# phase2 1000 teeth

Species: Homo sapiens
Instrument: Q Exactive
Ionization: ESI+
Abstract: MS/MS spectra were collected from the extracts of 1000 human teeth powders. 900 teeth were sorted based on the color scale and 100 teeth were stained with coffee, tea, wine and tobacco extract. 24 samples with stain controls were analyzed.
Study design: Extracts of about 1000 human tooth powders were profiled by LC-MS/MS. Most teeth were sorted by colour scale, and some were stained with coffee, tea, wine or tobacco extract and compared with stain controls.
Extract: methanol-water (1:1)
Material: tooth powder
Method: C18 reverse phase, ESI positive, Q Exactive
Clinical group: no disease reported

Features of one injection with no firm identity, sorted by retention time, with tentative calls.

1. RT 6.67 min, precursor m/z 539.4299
81.070,"82" C6H9+;83.086,"74" C6H11+;91.058,"76";93.070,"35" C7H9+;95.086,"79" C7H11+;
97.101,"78" C7H13+;101.060,"100" C5H9O2+;107.086,"33" C8H11+;109.101,"56" C8H13+;111.044,"81" C6H7O2+;
111.117,"44" C8H15+;119.086,"32" C9H11+;121.101,"39" C9H13+;123.117,"33" C9H15+;129.055,"84" C6H9O3+;
133.101,"35" C10H13+;147.065,"34" C6H11O4+;223.169,"45" C14H23O2+;284.266,"53";285.009,"36";
287.007,"38";343.263,"46";357.068,"85";391.357,"64" C26H47O2+;467.389,"44" C32H51O2+;
485.399,"36" C32H53O3+;503.410,"86" C32H55O4+;521.420,"68" C32H57O5+
Interpretation: Tentative composition C32H59O6+. This ion alone may not settle the call. Estimated probability 0.72.

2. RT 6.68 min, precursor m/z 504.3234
213.112,"3";263.046,"21" C13H12O4P+;319.109,"42" C17H20O4P+;375.172,"100" C21H28O4P+;431.234,"46" C25H36O4P+;
469.352,"3";487.297,"29" C29H44O4P+
Interpretation: [M+NH4]+ of C29H43O4P; best candidate, uncertain: CC(C)(C)c1cc2c(c(C(C)(C)C)c1)OP(=O)(O)Oc1c(cc(C(C)(C)C)cc1C(C)(C)C)C2. Estimated probability 0.63.
Structure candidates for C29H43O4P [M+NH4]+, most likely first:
  CC(C)(C)c1cc2c(c(C(C)(C)C)c1)OP(=O)(O)Oc1c(cc(C(C)(C)C)cc1C(C)(C)C)C2, p=0.63
  something else, p=0.37

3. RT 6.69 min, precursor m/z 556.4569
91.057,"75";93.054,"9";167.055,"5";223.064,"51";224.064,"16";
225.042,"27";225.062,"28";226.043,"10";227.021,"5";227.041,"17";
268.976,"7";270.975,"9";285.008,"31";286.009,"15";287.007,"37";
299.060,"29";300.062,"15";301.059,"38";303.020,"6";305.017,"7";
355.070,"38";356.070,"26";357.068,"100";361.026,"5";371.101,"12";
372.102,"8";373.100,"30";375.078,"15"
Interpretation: Composition C32H62NO6+; not identified further. A better scan would help confirm this. Much of the strong signal is not assigned to this ion.

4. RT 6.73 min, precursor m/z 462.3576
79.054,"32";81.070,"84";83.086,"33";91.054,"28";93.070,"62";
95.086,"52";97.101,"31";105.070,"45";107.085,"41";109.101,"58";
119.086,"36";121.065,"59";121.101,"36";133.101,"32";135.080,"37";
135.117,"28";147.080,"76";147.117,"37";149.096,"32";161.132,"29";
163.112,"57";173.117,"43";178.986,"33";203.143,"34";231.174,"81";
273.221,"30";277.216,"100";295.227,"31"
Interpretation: Ranked ion formulas (unconfirmed): C28H48NO4+ (96% of fragment height). The first would be C28H47NO4 as [M+H]+. Under C28H48NO4+: assigned ions: 295.227 C18H31O3+, 277.216 C18H29O2+, 273.221 C19H29O+, 231.174 C16H23O+, 203.143 C14H19O+, 173.117 C9H17O3+, 163.112 C11H15O+, 161.132 C12H17+, 149.096 C10H13O+, 147.117 C11H15+, 147.080 C10H11O+, 135.117 C10H15+, 135.080 C9H11O+, 133.101 C10H13+, 121.101 C9H13+, 121.065 C8H9O+, 119.086 C9H11+, 109.101 C8H13+, 107.085 C8H11+, 105.070 C8H9+, 97.101 C7H13+, 95.086 C7H11+, 93.070 C7H9+, 91.054 C7H7+, 83.086 C6H11+, 81.070 C6H9+, 79.054 C6H7+.

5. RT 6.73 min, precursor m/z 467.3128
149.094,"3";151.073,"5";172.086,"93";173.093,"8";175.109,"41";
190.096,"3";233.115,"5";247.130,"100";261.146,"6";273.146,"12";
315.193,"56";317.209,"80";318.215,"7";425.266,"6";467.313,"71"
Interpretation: Composition C23H48O7P+; not identified further. A better scan would help confirm this.

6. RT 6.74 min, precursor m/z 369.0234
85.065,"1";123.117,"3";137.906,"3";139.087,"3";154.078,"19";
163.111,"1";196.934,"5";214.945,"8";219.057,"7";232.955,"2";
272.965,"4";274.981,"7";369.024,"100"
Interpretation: Likely inorganic or metal-containing ion. Estimated probability 0.80.

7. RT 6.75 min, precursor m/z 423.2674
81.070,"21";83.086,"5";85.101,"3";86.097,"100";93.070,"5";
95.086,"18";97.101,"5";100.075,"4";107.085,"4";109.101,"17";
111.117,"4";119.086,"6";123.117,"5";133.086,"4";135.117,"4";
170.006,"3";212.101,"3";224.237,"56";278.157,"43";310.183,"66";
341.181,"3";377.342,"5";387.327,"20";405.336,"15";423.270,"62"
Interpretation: Small ions: 123.117 C9H15+, 119.086 C9H11+, 109.101 C8H13+, 97.101 C7H13+, 95.086 C7H11+, 86.097 C5H12N+, 83.086 C6H11+, 81.070 C6H9+. Ranked ion formulas (unconfirmed): C23H39N2O3S+ (86% of fragment height).

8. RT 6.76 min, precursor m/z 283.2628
79.054,"18" C6H7+;81.070,"89" C6H9+;83.086,"100" C6H11+;85.101,"57" C6H13+;93.070,"54" C7H9+;
95.086,"98" C7H11+;97.065,"47" C6H9O+;97.101,"96" C7H13+;107.086,"65" C8H11+;109.101,"58" C8H13+;
111.080,"33" C7H11O+;111.117,"39" C8H15+;115.075,"14" C6H11O2+;121.101,"79" C9H13+;123.117,"26" C9H15+;
125.096,"39" C8H13O+;135.117,"84" C10H15+;137.133,"17" C10H17+;139.112,"41" C9H15O+;149.133,"71" C11H17+;
153.127,"28" C10H17O+;163.148,"49";167.143,"26" C11H19O+;177.164,"41";181.159,"19" C12H21O+;
191.179,"24";247.242,"79" C18H31+;265.252,"43" C18H33O+
Interpretation: Likely formula C18H34O2 ([M+H]+, ion C18H35O2+). Likely class: Fatty Acyls. Estimated probability 0.87.

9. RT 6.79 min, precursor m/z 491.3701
113.060,"4" C6H9O2+;172.086,"74";175.109,"16" C10H16NaO+;189.089,"15" C10H14NaO2+;190.096,"5";
211.130,"81" C10H20NaO3+;231.099,"9";239.162,"16" C12H24NaO3+;271.130,"35";297.146,"15";
303.229,"14" C18H32NaO2+;306.124,"7";339.193,"33";341.209,"27";349.235,"6" C19H34NaO4+;
362.188,"17";418.250,"8";435.231,"3";474.312,"5";491.371,"100" C28H52NaO5+ precursor
Interpretation: Tentative composition C28H52NaO5+. A better scan would help confirm this. Estimated probability 0.69.

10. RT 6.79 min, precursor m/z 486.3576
79.054,"40" C6H7+;81.070,"28" C6H9+;85.065,"26" C5H9O+;91.054,"73" C7H7+;93.070,"35" C7H9+;
95.086,"20" C7H11+;105.070,"44" C8H9+;107.086,"17" C8H11+;109.065,"21" C7H9O+;117.070,"100" C9H9+;
119.085,"43" C9H11+;121.065,"27" C8H9O+;121.101,"20" C9H13+;131.086,"32" C10H11+;133.101,"48" C10H13+;
135.080,"24" C9H11O+;143.085,"29" C11H11+;145.101,"26" C11H13+;147.080,"39" C10H11O+;147.117,"19" C11H15+;
149.096,"26" C10H13O+;159.081,"17" C11H11O+;161.096,"74" C11H13O+;163.112,"56" C11H15O+;187.112,"28" C13H15O+;
217.158,"19" C15H21O+;231.174,"26" C16H23O+;301.216,"17" C20H29O2+
Interpretation: Tentative composition C30H48NO4+. Estimated probability 0.74.

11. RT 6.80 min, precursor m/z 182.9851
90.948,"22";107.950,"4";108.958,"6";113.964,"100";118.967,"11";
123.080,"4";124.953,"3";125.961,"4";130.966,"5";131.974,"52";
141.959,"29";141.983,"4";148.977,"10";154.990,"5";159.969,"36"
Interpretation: Likely inorganic or metal-containing ion. Estimated probability 0.80.

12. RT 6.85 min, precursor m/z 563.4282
283.188,"12" C14H28NaO4+;339.251,"100" C18H36NaO4+;563.429,"48" C32H60NaO6+ precursor
Interpretation: Tentative composition C32H60NaO6+. Estimated probability 0.67.

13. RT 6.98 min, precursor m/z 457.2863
289.098,"17" C16H18O3P+;345.161,"40" C20H26O3P+;401.224,"100" C24H34O3P+;457.286,"12" C28H42O3P+ precursor
Interpretation: Likely formula C28H41O3P ([M+H]+, ion C28H42O3P+). Estimated probability 0.71.
Structure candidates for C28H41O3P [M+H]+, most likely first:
  CC(C)(C)c1cc(C(C)(C)C)c2op(O)oc3c(C(C)(C)C)cc(C(C)(C)C)cc3c2c1, p=0.27
  something else, p=0.73

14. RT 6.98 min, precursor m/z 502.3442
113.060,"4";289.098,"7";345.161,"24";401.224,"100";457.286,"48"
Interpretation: Neutral losses: C2H7N to 457.286. Ranked ion formulas (unconfirmed): C30H49NO3P+ (92% of fragment height).

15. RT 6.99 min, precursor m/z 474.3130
81.070,"6" C6H9+;95.085,"4";109.102,"3";109.136,"3";113.060,"7";
119.085,"8" C9H11+;155.811,"3";207.100,"4";289.100,"5";338.918,"3";
345.161,"25" C20H26O3P+;391.011,"3";392.733,"3";401.224,"100" C24H34O3P+;457.287,"44" C28H42O3P+;
461.511,"3"
Interpretation: Tentative composition C28H45NO3P+. A better scan would help confirm this. Estimated probability 0.68.

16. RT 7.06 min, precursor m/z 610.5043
79.054,"12" C6H7+;81.070,"29" C6H9+;83.085,"10" C6H11+;93.070,"19" C7H9+;95.086,"33" C7H11+;
97.101,"15" C7H13+;99.080,"11" C6H11O+;107.086,"14" C8H11+;109.101,"20" C8H13+;119.086,"13" C9H11+;
121.101,"18" C9H13+;123.117,"10" C9H15+;125.096,"15" C8H13O+;133.101,"10" C10H13+;135.117,"13" C10H15+;
139.111,"10" C9H15O+;147.117,"10" C11H15+;149.133,"14" C11H17+;151.112,"19" C10H15O+;161.132,"17" C12H17+;
179.143,"11" C12H19O+;189.112,"16" C9H17O4+;259.206,"12" C18H27O+;263.237,"10" C18H31O+;277.216,"100" C18H29O2+;
279.231,"10" C18H31O2+;295.226,"46" C18H31O3+;557.458,"9" C36H61O4+
Interpretation: Likely formula C36H64O6 ([M+NH4]+, ion C36H68NO6+). Estimated probability 0.76.

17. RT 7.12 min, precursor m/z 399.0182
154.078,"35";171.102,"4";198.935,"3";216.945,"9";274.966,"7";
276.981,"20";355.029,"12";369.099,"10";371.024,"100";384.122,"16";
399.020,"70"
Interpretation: Neutral losses: CO to 371.024, CO2 to 355.029. Ranked ion formulas (unconfirmed): C19H13O6P2+ (74% of fragment height).

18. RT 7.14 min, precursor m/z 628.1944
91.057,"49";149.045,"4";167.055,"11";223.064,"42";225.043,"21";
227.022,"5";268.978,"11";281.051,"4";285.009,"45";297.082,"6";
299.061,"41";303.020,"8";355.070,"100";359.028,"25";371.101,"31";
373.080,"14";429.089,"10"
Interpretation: Likely siloxane background ion. Estimated probability 0.95.

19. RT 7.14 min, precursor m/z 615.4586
80.055,"1";81.070,"1" C6H9+;83.086,"1" C6H11+;85.101,"1" C6H13+;87.044,"3" C4H7O2+;
89.060,"14";95.086,"1";97.101,"2" C7H13+;119.086,"2" C9H11+;133.086,"7";
177.112,"2";235.131,"4" C12H20NaO3+;297.224,"3";303.230,"1";317.209,"2" C18H30NaO3+;
321.239,"1" C18H34NaO3+;333.204,"1" C18H30NaO4+;335.219,"19" C18H32NaO4+;335.260,"1";337.235,"13" C18H34NaO4+;
597.446,"2" C36H62NaO5+;615.460,"100" C36H64NaO6+ precursor
Interpretation: Likely formula C36H64O6 ([M+Na]+, ion C36H64NaO6+). Likely class: Fatty Acyls. Estimated probability 0.90.
